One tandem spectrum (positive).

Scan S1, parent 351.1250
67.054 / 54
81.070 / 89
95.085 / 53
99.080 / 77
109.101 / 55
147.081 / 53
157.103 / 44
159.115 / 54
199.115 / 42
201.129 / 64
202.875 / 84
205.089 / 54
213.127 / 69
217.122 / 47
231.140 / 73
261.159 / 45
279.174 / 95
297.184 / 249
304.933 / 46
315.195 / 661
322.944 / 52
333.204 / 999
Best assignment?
By mass alone: 109.101 C8H13+, 99.080 C6H11O+, 95.085 C7H11+, 81.070 C6H9+, 67.054 C5H7+. Formula: undetermined. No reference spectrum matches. The spectrum may be mixed. Retention 685 s. CE 32.

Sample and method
Organism or sample type: Homo sapiens
Mass spectrometer: Thermo Q Exactive HF-X Orbitrap
Clinical group: low semen quality
Birth outcome: Not-live birth
Material: seminal plasma
Run details: seminal quality: LSQ; chromatography: Reversed phase; Acquity UPLC HSS T3 C18 (100 x 2.1mm, 1.8um)
Study: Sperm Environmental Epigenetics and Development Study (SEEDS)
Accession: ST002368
